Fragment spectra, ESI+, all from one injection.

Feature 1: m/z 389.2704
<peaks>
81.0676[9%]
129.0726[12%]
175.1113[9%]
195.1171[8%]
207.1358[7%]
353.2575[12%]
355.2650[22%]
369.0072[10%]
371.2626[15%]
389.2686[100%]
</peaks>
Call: The ion is C24H37O4+. This scan alone may not settle the call. Retention time: 4.7 min.

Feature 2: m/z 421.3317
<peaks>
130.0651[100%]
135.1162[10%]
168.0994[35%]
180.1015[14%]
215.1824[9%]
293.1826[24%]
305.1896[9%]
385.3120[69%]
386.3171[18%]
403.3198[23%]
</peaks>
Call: C26H45O4+; most likely C26H44O4 as [M+H]+. No structure assigned. Some main peaks are unassigned, so the spectrum may be mixed. Retention time: 4.5 min.

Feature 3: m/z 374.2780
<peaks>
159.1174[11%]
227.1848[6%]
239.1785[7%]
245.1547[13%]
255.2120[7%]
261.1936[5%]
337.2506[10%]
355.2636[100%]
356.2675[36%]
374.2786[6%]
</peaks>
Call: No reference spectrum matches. Candidate ion formulas, none certain: C22H36N3O2+ (score 0.22, explains 82%). By mass alone: 159.1174 C12H15+. Retention time: 4.5 min.

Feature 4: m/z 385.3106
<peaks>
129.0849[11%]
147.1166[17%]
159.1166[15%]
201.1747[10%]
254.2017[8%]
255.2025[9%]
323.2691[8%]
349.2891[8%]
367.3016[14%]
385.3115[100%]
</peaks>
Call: Tentative composition C26H41O2+. Retention time: 4.5 min.

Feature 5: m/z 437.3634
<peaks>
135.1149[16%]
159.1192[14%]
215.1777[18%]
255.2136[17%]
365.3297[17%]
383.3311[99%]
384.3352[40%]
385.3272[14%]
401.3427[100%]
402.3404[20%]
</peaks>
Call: The ion is C27H49O4+. Retention time: 5.2 min.

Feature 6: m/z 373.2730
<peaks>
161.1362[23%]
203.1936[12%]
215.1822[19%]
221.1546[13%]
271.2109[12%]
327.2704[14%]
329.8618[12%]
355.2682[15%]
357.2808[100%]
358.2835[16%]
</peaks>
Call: Tentative composition C24H37O3+. Some main peaks are unassigned, so the spectrum may be mixed. Retention time: 4.8 min.

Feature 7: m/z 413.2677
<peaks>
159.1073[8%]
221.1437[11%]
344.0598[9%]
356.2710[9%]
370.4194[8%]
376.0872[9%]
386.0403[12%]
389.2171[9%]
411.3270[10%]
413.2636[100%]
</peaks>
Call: Tentative composition C24H38NaO4+. This scan alone may not settle the call. Retention time: 4.8 min.

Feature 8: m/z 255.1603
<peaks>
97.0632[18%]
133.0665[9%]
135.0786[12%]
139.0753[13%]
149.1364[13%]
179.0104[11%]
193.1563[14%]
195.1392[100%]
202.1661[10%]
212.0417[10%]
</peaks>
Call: Tentative composition C14H23O4+. Retention time: 4.3 min.
Assigned peaks: 195.1392 = C12H19O2+ (loss of C2H4O2); 139.0753 = C8H11O2+

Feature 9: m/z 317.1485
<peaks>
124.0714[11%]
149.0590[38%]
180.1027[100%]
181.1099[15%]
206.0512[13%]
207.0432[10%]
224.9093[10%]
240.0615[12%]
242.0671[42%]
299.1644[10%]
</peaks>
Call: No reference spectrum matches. Candidate ion formulas, none certain: C17H21N2O4+ (score 0.15, explains 55%). Retention time: 4.7 min.

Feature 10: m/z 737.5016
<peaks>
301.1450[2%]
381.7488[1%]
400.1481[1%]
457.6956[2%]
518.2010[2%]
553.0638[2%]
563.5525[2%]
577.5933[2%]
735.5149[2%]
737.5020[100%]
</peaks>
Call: The ion is C36H74NaO13+. Another ion of the same compound would help confirm this. Retention time: 5.4 min.

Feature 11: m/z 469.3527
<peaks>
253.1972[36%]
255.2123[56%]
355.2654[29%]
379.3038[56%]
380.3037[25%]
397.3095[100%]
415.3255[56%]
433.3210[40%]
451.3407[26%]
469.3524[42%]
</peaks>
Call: The ion is C27H49O6+. Retention time: 4.0 min.

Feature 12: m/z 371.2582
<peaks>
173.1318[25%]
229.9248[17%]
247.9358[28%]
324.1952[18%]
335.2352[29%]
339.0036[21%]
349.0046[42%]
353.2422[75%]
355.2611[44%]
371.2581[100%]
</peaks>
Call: Tentative composition C24H35O3+. Some main peaks are unassigned, so the spectrum may be mixed. Retention time: 5.1 min.

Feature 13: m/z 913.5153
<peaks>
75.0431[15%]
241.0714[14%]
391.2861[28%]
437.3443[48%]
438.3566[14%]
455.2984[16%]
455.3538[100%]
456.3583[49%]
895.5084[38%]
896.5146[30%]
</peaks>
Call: Tentatively CC(C)=CC1CC(C)(O)C2C3CCC4C5(C)CCC(OC6OCC(O)C(OC7OC(C)C(O)C(O)C7O)C6OC6OC(CO)C(O)C(O)C6O)C(C)(C)C5CCC4(C)C34COC2(C4)O1 or a related isomer (C47H76O17, [M+H]+). Retention time: 4.5 min.
Assigned peaks: 895.5084 = C47H75O16+ (loss of H2O); 455.3538 = C30H47O3+; 391.2861 = C24H39O4+; 241.0714 = C11H13O6+; 75.0431 = C3H7O2+
Possible structures for C47H76O17 [M+H]+ (probability): Hoduloside III, CC(C)=CC1CC(C)(O)C2C3CCC4C5(C)CCC(OC6OCC(O)C(OC7OC(CO)C(O)C(O)C7O)C6OC6OC(C)C(O)C(O)C6O)C(C)(C)C5CCC4(C)C34COC2(C4)O1 (0.22); CC(C)=CC1CC(C)(O)C2C3CCC4C5(C)CCC(OC6OCC(O)C(OC7OC(C)C(O)C(O)C7O)C6OC6OC(CO)C(O)C(O)C6O)C(C)(C)C5CCC4(C)C34COC2(C4)O1 (0.13); Cyclamiretin a, CC1OC(OC2C(OC3COC(OC4CCC5(C)C(CCC6(C)C5CCC57OCC8(CCC(C)(C=O)CC85)C(O)CC67C)C4(C)C)C(O)C3O)OC(CO)C(O)C2O)C(O)C(O)C1O (0.09); CC(C)=CC1CC(OC2OC(C)C(O)C(O)C2O)(C2CCC3(C)C2CCC2C4(C)CCC(OC5OCC(O)C(O)C5OC5OC(CO)C(O)C(O)C5O)C(C)(C)C4CCC23C)C(=O)O1 (0.09); CC(C)=CC1CC(O)(C2CCC3(C)C2C(=O)CC2C4(C)CCC(OC5OCC(O)C(OC6OC(CO)C(O)C(O)C6O)C5OC5OC(C)C(O)C(O)C5O)C(C)(C)C4CCC23C)CO1 (0.04); other (0.43)

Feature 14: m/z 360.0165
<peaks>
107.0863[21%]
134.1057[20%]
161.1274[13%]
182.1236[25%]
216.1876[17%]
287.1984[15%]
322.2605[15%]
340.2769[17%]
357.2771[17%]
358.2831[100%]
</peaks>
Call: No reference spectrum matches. No confident formula. By mass alone: 107.0863 C8H11+. Retention time: 5.3 min.

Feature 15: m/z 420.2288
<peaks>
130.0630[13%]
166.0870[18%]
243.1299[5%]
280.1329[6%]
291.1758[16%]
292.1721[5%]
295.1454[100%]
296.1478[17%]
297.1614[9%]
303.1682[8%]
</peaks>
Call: Tentative composition C25H30N3O3+. Retention time: 4.4 min.
Assigned peaks: 303.1682 = C17H23N2O3+; 297.1614 = C18H21N2O2+; 295.1454 = C18H19N2O2+; 292.1721 = C20H22NO+; 291.1758 = C21H23O+; 280.1329 = C18H18NO2+; 166.0870 = C9H12NO2+

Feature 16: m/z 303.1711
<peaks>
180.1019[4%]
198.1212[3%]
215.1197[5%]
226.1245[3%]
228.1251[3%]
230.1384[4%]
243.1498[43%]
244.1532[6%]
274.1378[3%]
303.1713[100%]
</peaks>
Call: C17H23N2O3+; most likely C17H22N2O3 as [M+H]+. No structure assigned. Retention time: 4.2 min.
Assigned peaks: 303.1713 = C17H23N2O3+ (precursor); 243.1498 = C15H19N2O+ (loss of C2H4O2); 226.1245 = C15H16NO+ (loss of C2H7NO2); 215.1197 = C13H15N2O+ (loss of C4H8O2); 180.1019 = C10H14NO2+

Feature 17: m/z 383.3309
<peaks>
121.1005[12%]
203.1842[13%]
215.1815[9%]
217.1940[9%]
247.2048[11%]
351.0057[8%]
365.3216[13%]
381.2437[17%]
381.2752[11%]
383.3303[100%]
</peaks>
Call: Tentative composition C27H43O+. Retention time: 5.3 min.

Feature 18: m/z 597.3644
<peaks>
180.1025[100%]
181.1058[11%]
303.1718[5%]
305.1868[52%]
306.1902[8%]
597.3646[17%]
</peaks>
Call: [M+H]+ of C33H48N4O6, probably Stercobilinogen, CCC1C(=O)NC(Cc2[nH]c(Cc3[nH]c(CC4NC(=O)C(C)C4CC)c(C)c3CCC(=O)O)c(CCC(=O)O)c2C)C1C. Class: Tetrapyrroles and derivatives. Retention time: 4.7 min.
Assigned peaks: 597.3646 = C33H49N4O6+ (precursor); 305.1868 = C17H25N2O3+; 303.1718 = C17H23N2O3+; 180.1025 = C10H14NO2+
Possible structures for C33H48N4O6 [M+H]+ (probability): Stercobilinogen, CCC1C(=O)NC(Cc2[nH]c(Cc3[nH]c(CC4NC(=O)C(C)C4CC)c(C)c3CCC(=O)O)c(CCC(=O)O)c2C)C1C (0.72); other (0.28)

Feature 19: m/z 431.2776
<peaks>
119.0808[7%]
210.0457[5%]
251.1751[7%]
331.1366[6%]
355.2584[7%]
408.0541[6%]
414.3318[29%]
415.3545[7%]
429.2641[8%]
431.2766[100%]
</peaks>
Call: Tentative composition C24H40NaO5+. This scan alone may not settle the call. Retention time: 4.0 min.

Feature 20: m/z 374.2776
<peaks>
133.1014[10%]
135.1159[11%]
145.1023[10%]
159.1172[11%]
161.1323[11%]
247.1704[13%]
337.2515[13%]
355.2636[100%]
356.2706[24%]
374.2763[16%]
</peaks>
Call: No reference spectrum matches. Candidate ion formulas, none certain: C22H36N3O2+ (score 0.22, explains 77%). By mass alone: 161.1323 C12H17+, 159.1172 C12H15+, 145.1023 C11H13+, 133.1014 C10H13+. Retention time: 4.2 min.

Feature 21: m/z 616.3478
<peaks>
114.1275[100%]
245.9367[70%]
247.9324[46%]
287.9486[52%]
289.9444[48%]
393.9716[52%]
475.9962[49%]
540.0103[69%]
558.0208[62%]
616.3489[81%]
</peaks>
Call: Tentative composition C35H46N5O5+. This scan alone may not settle the call. Some main peaks are unassigned, so the spectrum may be mixed. Retention time: 3.9 min.

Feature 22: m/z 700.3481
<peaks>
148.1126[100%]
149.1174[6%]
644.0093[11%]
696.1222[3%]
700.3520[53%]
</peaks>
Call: Tentatively Adouetine Z, CN(C)C(Cc1ccccc1)C(=O)N1CCCC1C(=O)NC1C(O)=NC(Cc2ccccc2)C(O)=NC=Cc2ccc(cc2)OC1c1ccccc1 or a related isomer (C42H45N5O5, [M+H]+). Retention time: 4.0 min.
Assigned peaks: 700.3520 = C42H46N5O5+ (precursor); 148.1126 = C10H14N+
Possible structures for C42H45N5O5 [M+H]+ (probability): Adouetine Z, CN(C)C(Cc1ccccc1)C(=O)N1CCCC1C(=O)NC1C(O)=NC(Cc2ccccc2)C(O)=NC=Cc2ccc(cc2)OC1c1ccccc1 (0.68); other (0.32)

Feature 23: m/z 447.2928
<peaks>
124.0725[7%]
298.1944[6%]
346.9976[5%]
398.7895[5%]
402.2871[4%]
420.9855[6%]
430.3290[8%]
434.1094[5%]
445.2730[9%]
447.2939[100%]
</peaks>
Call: Tentative composition C21H44NaO8+. Another ion of the same compound would help confirm this. Retention time: 3.9 min.

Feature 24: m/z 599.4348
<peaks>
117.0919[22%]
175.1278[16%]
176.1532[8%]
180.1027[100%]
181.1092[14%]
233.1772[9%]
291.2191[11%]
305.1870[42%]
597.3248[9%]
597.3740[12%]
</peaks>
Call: The ion is C30H63O11+. This scan alone may not settle the call. Some main peaks are unassigned, so the spectrum may be mixed. Retention time: 4.8 min.

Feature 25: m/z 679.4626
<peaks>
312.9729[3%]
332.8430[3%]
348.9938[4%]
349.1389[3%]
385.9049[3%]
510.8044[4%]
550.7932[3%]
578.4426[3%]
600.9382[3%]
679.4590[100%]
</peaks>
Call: Tentative composition C33H68NaO12+. Another ion of the same compound would help confirm this. Retention time: 5.1 min.

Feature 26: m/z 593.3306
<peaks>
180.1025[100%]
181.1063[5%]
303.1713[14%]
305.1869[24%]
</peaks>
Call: [M+H]+ of C33H44N4O6; best candidate, uncertain: Urobilinogen, CCC1=C(C)C(Cc2[nH]c(Cc3[nH]c(CC4NC(=O)C(C)=C4CC)c(C)c3CCC(=O)O)c(CCC(=O)O)c2C)NC1=O. Retention time: 4.7 min.
Assigned peaks: 305.1869 = C17H25N2O3+; 303.1713 = C17H23N2O3+; 180.1025 = C10H14NO2+
Possible structures for C33H44N4O6 [M+H]+ (probability): Urobilinogen, CCC1=C(C)C(Cc2[nH]c(Cc3[nH]c(CC4NC(=O)C(C)=C4CC)c(C)c3CCC(=O)O)c(CCC(=O)O)c2C)NC1=O (0.62); CCC1=C(C)C(Cc2[nH]c(Cc3[nH]c(CC4NC(=O)C(CC)=C4C)c(C)c3CCC(=O)O)c(CCC(=O)O)c2C)NC1=O (0.06); other (0.32)

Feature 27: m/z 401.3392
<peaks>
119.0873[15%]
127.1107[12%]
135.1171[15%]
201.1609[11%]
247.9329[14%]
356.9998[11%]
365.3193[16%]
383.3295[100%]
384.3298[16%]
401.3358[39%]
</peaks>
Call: Tentative composition C27H45O2+. Retention time: 5.3 min.
Assigned peaks: 383.3295 = C27H43O+ (loss of H2O); 365.3193 = C27H41+ (loss of 2 H2O); 135.1171 = C10H15+; 127.1107 = C8H15O+
Possible structures for C27H44O2 [M+H]+ (probability): alfacalcidol, C=C1C(=CC=C2CCCC3(C)C2CCC3C(C)CCCC(C)C)CC(O)CC1O (0.30); cholesta-5,7-dien-3beta,25-diol, CC(CCCC(C)(C)O)C1CCC2C3=CC=C4CC(O)CCC4(C)C3CCC21C (0.04); other (0.66)

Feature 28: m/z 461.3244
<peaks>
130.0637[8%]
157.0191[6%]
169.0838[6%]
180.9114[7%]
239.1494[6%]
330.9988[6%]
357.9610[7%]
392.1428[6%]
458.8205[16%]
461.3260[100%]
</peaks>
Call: Tentative composition C28H45O5+. This scan alone may not settle the call. Retention time: 4.4 min.

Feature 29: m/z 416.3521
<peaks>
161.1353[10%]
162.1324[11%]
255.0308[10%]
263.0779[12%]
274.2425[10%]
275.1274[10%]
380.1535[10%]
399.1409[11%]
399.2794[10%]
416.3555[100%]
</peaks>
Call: Tentative composition C27H46NO2+. Retention time: 4.4 min.

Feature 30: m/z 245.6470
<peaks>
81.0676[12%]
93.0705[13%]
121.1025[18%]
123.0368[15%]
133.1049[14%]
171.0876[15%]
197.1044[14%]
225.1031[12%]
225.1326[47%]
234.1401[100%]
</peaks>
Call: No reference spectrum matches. No confident formula. Retention time: 5.2 min.

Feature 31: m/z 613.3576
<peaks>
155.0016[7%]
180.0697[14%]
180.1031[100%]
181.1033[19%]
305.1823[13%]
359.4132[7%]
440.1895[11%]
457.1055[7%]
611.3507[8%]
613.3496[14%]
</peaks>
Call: Tentative composition C33H49N4O7+. This scan alone may not settle the call. Retention time: 4.1 min.
Assigned peaks: 305.1823 = C12H25N4O5+; 180.1031 = C10H14NO2+

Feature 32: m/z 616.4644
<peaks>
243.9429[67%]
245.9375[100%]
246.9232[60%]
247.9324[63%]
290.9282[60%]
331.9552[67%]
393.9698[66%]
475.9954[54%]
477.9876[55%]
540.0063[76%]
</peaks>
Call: Tentative composition C30H66NO11+. This scan alone may not settle the call. Some main peaks are unassigned, so the spectrum may be mixed. Retention time: 4.9 min.

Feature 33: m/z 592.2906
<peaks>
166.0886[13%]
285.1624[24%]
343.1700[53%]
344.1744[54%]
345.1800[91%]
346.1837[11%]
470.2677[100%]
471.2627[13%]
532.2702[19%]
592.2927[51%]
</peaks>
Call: Tentative composition C29H47NNaO8S+. Another ion of the same compound would help confirm this. Retention time: 3.9 min.
Assigned peaks: 592.2927 = C29H47NNaO8S+ (precursor); 532.2702 = C27H43NNaO6S+ (loss of C2H4O2); 344.1744 = C13H30NO7S+; 343.1700 = C19H28NaO2S+; 166.0886 = C6H16NO2S+

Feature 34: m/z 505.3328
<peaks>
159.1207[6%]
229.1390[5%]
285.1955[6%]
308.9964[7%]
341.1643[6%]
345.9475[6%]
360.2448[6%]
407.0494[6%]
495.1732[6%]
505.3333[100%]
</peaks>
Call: Tentative composition C24H50NaO9+. Another ion of the same compound would help confirm this. Retention time: 4.3 min.

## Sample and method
Sample origin: Homo sapiens
Mass spectrometer: impact
Preparation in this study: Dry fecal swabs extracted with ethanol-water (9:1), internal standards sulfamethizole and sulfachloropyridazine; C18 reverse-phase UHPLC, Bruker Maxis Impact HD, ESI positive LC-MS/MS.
Sample metadata: clinical group: healthy; extract: ethanol-water (9:1); time: day 24; material: feces; method: C18 reverse phase, ESI positive, Maxis Impact HD
Data set: Malawi Legume Study
